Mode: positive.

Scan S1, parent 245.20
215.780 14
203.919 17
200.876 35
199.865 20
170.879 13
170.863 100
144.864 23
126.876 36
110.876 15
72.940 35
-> Reads as inorganic or metal-containing ion. A better scan would help confirm this. Observed at 1194 s.

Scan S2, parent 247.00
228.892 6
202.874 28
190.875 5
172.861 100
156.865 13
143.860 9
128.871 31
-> Reads as inorganic or metal-containing ion. Observed at 1196 s.

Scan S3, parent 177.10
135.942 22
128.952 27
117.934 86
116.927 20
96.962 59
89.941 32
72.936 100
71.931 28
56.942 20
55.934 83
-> Reads as inorganic or metal-containing ion. Observed at 1201 s.

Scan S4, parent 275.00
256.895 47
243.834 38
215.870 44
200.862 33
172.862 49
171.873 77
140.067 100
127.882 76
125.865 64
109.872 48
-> Reads as inorganic or metal-containing ion. Observed at 1199 s.

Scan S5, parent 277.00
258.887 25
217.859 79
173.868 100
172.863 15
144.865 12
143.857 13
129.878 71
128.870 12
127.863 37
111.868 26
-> Reads as inorganic or metal-containing ion. Observed at 1193 s.

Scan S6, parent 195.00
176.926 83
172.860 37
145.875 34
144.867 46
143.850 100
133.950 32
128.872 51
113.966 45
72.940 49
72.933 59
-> Reads as inorganic or metal-containing ion. A better scan would help confirm this. Observed at 1199 s.

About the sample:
Mass spectrometer: ABI Sciex 5600 TripleTOF
Study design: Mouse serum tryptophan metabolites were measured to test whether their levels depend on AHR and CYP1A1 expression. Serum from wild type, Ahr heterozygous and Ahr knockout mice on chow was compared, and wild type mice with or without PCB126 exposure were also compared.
Run type: standard
Sample: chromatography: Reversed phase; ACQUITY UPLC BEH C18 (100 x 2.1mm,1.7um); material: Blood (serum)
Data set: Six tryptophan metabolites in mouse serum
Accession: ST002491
